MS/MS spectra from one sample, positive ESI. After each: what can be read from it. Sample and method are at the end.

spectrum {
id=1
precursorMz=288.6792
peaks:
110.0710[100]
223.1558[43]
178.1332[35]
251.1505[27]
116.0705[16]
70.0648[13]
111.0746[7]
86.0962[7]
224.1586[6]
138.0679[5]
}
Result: By mass alone: 86.0962 C5H12N+, 70.0648 C4H8N+. Retention 171 s.

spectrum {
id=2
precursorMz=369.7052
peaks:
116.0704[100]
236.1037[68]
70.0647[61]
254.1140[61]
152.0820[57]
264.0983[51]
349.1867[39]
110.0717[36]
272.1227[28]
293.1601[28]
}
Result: By mass alone: 116.0704 C5H10NO2+, 70.0647 C4H8N+. Possible markers: 70.0647 (proline immonium). Retention 176 s.

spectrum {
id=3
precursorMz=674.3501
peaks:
244.1288[100]
504.2451[21]
245.1317[12]
233.1281[10] [C13H17N2O2+]
147.0763[8] [C5H11N2O3+]
261.1229[7] [C14H17N2O3+]
505.2480[7]
268.1661[4] [C13H22N3O3+]
}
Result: [M+H]+ of C32H47N7O9; a weak lead is CC(N)C(=O)NC(C(=O)N1CCCC1C(=O)NC(Cc1ccc(O)cc1)C(=O)N1CCCC1C(=O)NC(CCC(N)=O)C(=O)O)C(C)C or something close to it. Retention 150 s.
Ranked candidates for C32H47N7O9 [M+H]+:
CC(N)C(=O)NC(C(=O)N1CCCC1C(=O)NC(Cc1ccc(O)cc1)C(=O)N1CCCC1C(=O)NC(CCC(N)=O)C(=O)O)C(C)C, p=0.51
none of these, p=0.49

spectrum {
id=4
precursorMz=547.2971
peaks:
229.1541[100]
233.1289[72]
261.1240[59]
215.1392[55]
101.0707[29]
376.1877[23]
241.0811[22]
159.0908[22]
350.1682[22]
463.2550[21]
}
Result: By mass alone: 101.0707 C4H9N2O+. Retention 160 s.

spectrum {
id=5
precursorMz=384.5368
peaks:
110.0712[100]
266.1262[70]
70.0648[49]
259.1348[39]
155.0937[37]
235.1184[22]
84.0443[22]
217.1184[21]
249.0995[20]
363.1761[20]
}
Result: By mass alone: 84.0443 C4H6NO+, 70.0648 C4H8N+. Possible markers: 84.0443 (glutamate or glutamine fragment), 70.0648 (proline immonium). Retention 168 s.

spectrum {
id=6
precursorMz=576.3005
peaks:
314.1712[100]
217.1180[76]
428.2145[35] [C18H30N5O7+]
266.1248[35]
363.1789[33]
235.1186[28]
245.1287[21] [C14H17N2O2+]
331.1619[19]
315.1548[18]
120.0807[17] [C8H10N+]
}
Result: Ion formula probably C23H42N7O10+. The call may need more than this one scan. Retention 149 s.

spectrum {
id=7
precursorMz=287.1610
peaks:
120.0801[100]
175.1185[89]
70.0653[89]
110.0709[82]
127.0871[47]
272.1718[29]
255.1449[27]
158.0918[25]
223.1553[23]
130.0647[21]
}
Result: By mass alone: 127.0871 C6H11N2O+, 70.0653 C4H8N+. Possible markers: 70.0653 (proline immonium). Retention 148 s.

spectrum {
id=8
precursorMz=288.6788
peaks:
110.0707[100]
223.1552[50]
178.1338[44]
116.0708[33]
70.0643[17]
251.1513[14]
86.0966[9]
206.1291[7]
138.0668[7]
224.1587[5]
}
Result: By mass alone: 86.0966 C5H12N+, 70.0643 C4H8N+. Possible markers: 70.0643 (proline immonium). Retention 174 s.

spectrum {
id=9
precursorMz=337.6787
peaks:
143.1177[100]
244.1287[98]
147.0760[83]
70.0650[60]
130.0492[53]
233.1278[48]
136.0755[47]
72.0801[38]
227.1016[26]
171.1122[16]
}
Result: By mass alone: 72.0801 C4H10N+, 70.0650 C4H8N+. Possible markers: 70.0650 (proline immonium). Retention 151 s.

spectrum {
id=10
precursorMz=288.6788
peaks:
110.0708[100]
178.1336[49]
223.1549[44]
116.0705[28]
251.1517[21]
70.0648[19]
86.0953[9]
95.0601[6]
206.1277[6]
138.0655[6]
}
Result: By mass alone: 86.0953 C5H12N+, 70.0648 C4H8N+. Possible markers: 70.0648 (proline immonium). Retention 173 s.

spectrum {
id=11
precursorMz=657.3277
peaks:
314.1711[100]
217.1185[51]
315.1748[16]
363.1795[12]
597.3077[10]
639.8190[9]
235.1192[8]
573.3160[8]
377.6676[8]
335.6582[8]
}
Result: Formula candidates: C40H46N2NaO5+ 0.46. Mass differences fit C2H4O2 to 597.3077. Retention 144 s.

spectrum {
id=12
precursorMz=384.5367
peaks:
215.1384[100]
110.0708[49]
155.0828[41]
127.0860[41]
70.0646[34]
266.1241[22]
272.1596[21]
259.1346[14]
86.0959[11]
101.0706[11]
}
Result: By mass alone: 101.0706 C4H9N2O+, 86.0959 C5H12N+, 70.0646 C4H8N+. Possible markers: 70.0646 (proline immonium). Retention 154 s.

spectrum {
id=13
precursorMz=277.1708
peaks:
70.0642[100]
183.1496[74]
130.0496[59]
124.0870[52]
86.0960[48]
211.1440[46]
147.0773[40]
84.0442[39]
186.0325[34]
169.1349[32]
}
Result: By mass alone: 86.0960 C5H12N+, 84.0442 C4H6NO+, 70.0642 C4H8N+. Possible markers: 86.0960 (leucine or isoleucine immonium), 84.0442 (glutamate or glutamine fragment), 70.0642 (proline immonium). Retention 156 s.

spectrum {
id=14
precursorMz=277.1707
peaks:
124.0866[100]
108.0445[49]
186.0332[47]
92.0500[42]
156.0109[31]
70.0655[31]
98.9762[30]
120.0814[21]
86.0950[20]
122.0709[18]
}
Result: By mass alone: 120.0814 C8H10N+, 92.0500 C6H6N+, 86.0950 C5H12N+, 70.0655 C4H8N+. Possible markers: 120.0814 (phenylalanine immonium), 86.0950 (leucine or isoleucine immonium), 70.0655 (proline immonium). Retention 158 s.

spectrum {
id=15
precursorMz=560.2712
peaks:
245.1133[100] [C10H17N2O5+]
169.0969[45] [C8H13N2O2+]
141.1021[26] [C7H13N2O+]
120.0812[19] [C8H10N+]
229.1551[17] [C11H21N2O3+]
560.2706[17] [C27H38N5O8+ (precursor)]
246.1164[15]
392.1822[11]
70.0652[9] [C4H8N+]
263.1380[8] [C14H19N2O3+]
}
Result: [M+H]+ of C27H37N5O8; probably CC(N)C(=O)N1CCCC1C(=O)NC(Cc1ccccc1)C(=O)N1CCCC1C(=O)NC(CCC(=O)O)C(=O)O or a near isomer. Class: Polypeptides. Retention 162 s.
Ranked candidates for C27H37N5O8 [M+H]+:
CC(N)C(=O)N1CCCC1C(=O)NC(Cc1ccccc1)C(=O)N1CCCC1C(=O)NC(CCC(=O)O)C(=O)O, p=0.76
none of these, p=0.24

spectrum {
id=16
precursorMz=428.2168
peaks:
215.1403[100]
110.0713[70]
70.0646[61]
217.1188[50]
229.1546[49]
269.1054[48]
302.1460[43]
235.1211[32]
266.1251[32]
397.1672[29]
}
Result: By mass alone: 70.0646 C4H8N+. Possible markers: 70.0646 (proline immonium). Retention 163 s.

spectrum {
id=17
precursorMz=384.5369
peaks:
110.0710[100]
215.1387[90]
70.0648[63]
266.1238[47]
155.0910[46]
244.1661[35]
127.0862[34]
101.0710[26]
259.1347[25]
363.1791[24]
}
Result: By mass alone: 101.0710 C4H9N2O+, 70.0648 C4H8N+. Possible markers: 70.0648 (proline immonium). Retention 146 s.

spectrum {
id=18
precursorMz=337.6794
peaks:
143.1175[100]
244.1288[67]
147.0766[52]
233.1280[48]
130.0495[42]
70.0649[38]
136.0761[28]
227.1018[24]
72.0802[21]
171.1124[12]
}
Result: By mass alone: 136.0761 C8H10NO+, 130.0495 C5H8NO3+, 72.0802 C4H10N+, 70.0649 C4H8N+. Possible markers: 136.0761 (tyrosine immonium), 70.0649 (proline immonium). Retention 149 s.

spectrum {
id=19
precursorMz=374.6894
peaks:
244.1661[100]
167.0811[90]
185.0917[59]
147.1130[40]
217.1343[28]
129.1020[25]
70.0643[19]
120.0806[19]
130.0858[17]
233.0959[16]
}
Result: By mass alone: 120.0806 C8H10N+, 70.0643 C4H8N+. Possible markers: 120.0806 (phenylalanine immonium), 70.0643 (proline immonium). Retention 164 s.

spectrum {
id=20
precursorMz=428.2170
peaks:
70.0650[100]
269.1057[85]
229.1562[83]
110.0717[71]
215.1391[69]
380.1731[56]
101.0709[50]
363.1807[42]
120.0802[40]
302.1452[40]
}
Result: Formula candidates: C23H30N3O5+ 0.42. By mass alone: 101.0709 C4H9N2O+, 70.0650 C4H8N+. Possible markers: 70.0650 (proline immonium). Retention 159 s.

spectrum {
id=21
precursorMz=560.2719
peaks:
245.1131[100] [C10H17N2O5+]
169.0969[42] [C8H13N2O2+]
141.1022[24] [C7H13N2O+]
229.1547[16] [C11H21N2O3+]
560.2725[16] [C27H38N5O8+ (precursor)]
360.1924[11]
316.1662[10] [C17H22N3O3+]
392.1833[10]
246.1161[10]
120.0806[10] [C8H10N+]
}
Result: [M+H]+ of C27H37N5O8; probably CC(N)C(=O)N1CCCC1C(=O)NC(Cc1ccccc1)C(=O)N1CCCC1C(=O)NC(CCC(=O)O)C(=O)O or a near isomer. Class: Polypeptides. Retention 164 s.
Ranked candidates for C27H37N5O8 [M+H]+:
CC(N)C(=O)N1CCCC1C(=O)NC(Cc1ccccc1)C(=O)N1CCCC1C(=O)NC(CCC(=O)O)C(=O)O, p=0.76
none of these, p=0.24

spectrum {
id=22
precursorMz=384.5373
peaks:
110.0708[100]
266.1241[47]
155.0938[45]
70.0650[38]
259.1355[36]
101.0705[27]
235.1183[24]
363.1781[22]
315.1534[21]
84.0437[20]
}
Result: By mass alone: 101.0705 C4H9N2O+, 70.0650 C4H8N+. Possible markers: 70.0650 (proline immonium). Retention 164 s.

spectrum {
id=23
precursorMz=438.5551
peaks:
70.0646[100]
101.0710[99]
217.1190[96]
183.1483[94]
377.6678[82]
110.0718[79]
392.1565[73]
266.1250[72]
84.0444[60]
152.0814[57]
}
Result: By mass alone: 101.0710 C4H9N2O+, 84.0444 C4H6NO+, 70.0646 C4H8N+. Possible markers: 84.0444 (glutamate or glutamine fragment), 70.0646 (proline immonium). Retention 143 s.

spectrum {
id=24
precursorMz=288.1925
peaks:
120.0808[100] [C8H10N+]
86.0969[83] [C5H12N+]
110.0704[59] [C5H8N3+]
175.1179[49]
223.1544[31]
70.0654[28] [C4H8N+]
121.0846[27]
84.0448[27] [C4H6NO+]
272.1736[26]
129.1054[24]
}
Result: C13H26N3O4+; most likely C13H25N3O4 as [M+H]+. No structure assigned. This scan alone may not settle the call. Retention 144 s.
Ranked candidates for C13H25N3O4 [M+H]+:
Leu-Gly-Val, CC(C)CC(N)C(=O)NCC(=O)NC(C(=O)O)C(C)C, p=0.22
Ile-Gly-Val, CCC(C)C(N)C(=O)NCC(=O)NC(C(=O)O)C(C)C, p=0.14
none of these, p=0.64

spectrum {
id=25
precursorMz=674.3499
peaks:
244.1287[100]
504.2444[22]
245.1319[11]
233.1281[10] [C13H17N2O2+]
147.0763[8] [C5H11N2O3+]
261.1233[7] [C14H17N2O3+]
505.2480[6]
268.1653[4] [C13H22N3O3+]
}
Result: [M+H]+ of C32H47N7O9; a weak lead is CC(N)C(=O)NC(C(=O)N1CCCC1C(=O)NC(Cc1ccc(O)cc1)C(=O)N1CCCC1C(=O)NC(CCC(N)=O)C(=O)O)C(C)C or something close to it. Retention 151 s.
Ranked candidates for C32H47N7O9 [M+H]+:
CC(N)C(=O)NC(C(=O)N1CCCC1C(=O)NC(Cc1ccc(O)cc1)C(=O)N1CCCC1C(=O)NC(CCC(N)=O)C(=O)O)C(C)C, p=0.51
none of these, p=0.49

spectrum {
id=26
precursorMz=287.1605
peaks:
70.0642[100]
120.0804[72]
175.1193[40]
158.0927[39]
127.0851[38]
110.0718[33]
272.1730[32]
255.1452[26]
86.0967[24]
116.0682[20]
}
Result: Formula candidates: C13H23N2O5+ 0.08. By mass alone: 120.0804 C8H10N+, 86.0967 C5H12N+, 70.0642 C4H8N+. Possible markers: 120.0804 (phenylalanine immonium), 86.0967 (leucine or isoleucine immonium), 70.0642 (proline immonium). Retention 147 s.

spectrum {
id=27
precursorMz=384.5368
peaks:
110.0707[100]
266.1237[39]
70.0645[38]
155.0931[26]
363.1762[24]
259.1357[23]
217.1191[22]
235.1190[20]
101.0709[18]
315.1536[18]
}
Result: By mass alone: 101.0709 C4H9N2O+, 70.0645 C4H8N+. Possible markers: 70.0645 (proline immonium). Retention 166 s.

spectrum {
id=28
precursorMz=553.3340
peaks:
244.1289[100] [C10H18N3O4+]
245.1134[55]
211.1438[27] [C11H19N2O2+]
147.0769[20] [C5H11N2O3+]
553.3339[16] [C26H45N6O7+ (precursor)]
136.0751[13] [C8H10NO+]
183.1488[12] [C10H19N2O+]
70.0645[8] [C4H8N+]
120.0809[8] [C8H10N+]
283.1443[7] [C17H19N2O2+]
}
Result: [M+H]+ of C26H44N6O7; a weak lead is CC(C)CC(N)C(=O)N1CCCC1C(=O)NC(C(=O)N1CCCC1C(=O)NC(CCC(N)=O)C(=O)O)C(C)C or something close to it. Retention 156 s.
Ranked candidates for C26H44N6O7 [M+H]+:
CC(C)CC(N)C(=O)N1CCCC1C(=O)NC(C(=O)N1CCCC1C(=O)NC(CCC(N)=O)C(=O)O)C(C)C, p=0.58
CCC(C)C(N)C(=O)N1CCCC1C(=O)NC(C(=O)N1CCCC1C(=O)NC(CCC(N)=O)C(=O)O)C(C)C (in silico), p=0.05
none of these, p=0.37

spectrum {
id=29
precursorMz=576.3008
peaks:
314.1710[100]
217.1201[67] [C10H13N6+]
428.2155[53]
266.1259[36]
235.1192[31] [C11H15N4O2+]
363.1771[27]
70.0653[26] [C4H8N+]
419.7202[25]
315.1752[25]
331.1604[24]
}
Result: Ion formula probably C23H42N7O10+. The call may need more than this one scan. Retention 148 s.

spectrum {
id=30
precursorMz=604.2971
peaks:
261.1232[100] [C14H17N2O3+]
604.2975[99] [C29H42N5O9+ (precursor)]
227.1022[89] [C10H15N2O4+]
489.2340[86] [C24H33N4O7+]
326.1712[77] [C15H24N3O5+]
233.1279[72] [C13H17N2O2+]
197.1283[64] [C10H17N2O2+]
169.1327[59] [C9H17N2O+]
136.0756[55] [C8H10NO+]
360.1919[41] [C19H26N3O4+]
}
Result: [M+H]+ of C29H41N5O9; probably beta-casochemotide-1, CC(C)C(NC(=O)C1CCCN1C(=O)C(N)Cc1ccc(O)cc1)C(=O)NC(CCC(=O)O)C(=O)N1CCCC1C(=O)O or a near isomer. Class: Polypeptides. Retention 155 s.
Ranked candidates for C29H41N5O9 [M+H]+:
beta-casochemotide-1, CC(C)C(NC(=O)C1CCCN1C(=O)C(N)Cc1ccc(O)cc1)C(=O)NC(CCC(=O)O)C(=O)N1CCCC1C(=O)O, p=0.74
none of these, p=0.26

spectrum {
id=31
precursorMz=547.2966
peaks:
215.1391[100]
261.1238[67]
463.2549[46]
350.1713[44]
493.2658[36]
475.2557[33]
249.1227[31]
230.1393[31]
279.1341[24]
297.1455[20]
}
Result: Mass differences fit 3 H2O to 493.2658. Retention 156 s.

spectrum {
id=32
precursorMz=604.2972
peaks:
261.1230[100] [C14H17N2O3+]
489.2336[96] [C24H33N4O7+]
604.2980[88] [C29H42N5O9+ (precursor)]
227.1022[83] [C10H15N2O4+]
326.1711[76] [C15H24N3O5+]
233.1280[72] [C13H17N2O2+]
197.1285[66] [C10H17N2O2+]
169.1333[64] [C9H17N2O+]
136.0752[58] [C8H10NO+]
360.1913[39] [C19H26N3O4+]
}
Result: [M+H]+ of C29H41N5O9; probably beta-casochemotide-1, CC(C)C(NC(=O)C1CCCN1C(=O)C(N)Cc1ccc(O)cc1)C(=O)NC(CCC(=O)O)C(=O)N1CCCC1C(=O)O or a near isomer. Class: Polypeptides. Retention 156 s.
Ranked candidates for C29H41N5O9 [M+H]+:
beta-casochemotide-1, CC(C)C(NC(=O)C1CCCN1C(=O)C(N)Cc1ccc(O)cc1)C(=O)NC(CCC(=O)O)C(=O)N1CCCC1C(=O)O, p=0.74
none of these, p=0.26

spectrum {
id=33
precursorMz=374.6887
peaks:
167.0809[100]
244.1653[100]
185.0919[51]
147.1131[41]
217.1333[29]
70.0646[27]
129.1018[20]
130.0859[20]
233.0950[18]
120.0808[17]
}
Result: By mass alone: 120.0808 C8H10N+, 70.0646 C4H8N+. Possible markers: 120.0808 (phenylalanine immonium), 70.0646 (proline immonium). Retention 167 s.

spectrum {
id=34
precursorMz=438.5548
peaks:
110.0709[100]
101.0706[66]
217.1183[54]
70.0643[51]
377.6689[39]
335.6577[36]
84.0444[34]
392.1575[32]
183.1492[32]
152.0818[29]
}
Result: By mass alone: 101.0706 C4H9N2O+, 84.0444 C4H6NO+, 70.0643 C4H8N+. Possible markers: 84.0444 (glutamate or glutamine fragment), 70.0643 (proline immonium). Retention 145 s.

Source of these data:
MS platform: impact
Time: 72 h
Setting: static 24-well plate, 37 C
Run type: medium control
Medium: LB
Study: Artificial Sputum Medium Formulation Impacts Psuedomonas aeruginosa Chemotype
Tags: artificial sputum medium, ASM, Biofilm
MassIVE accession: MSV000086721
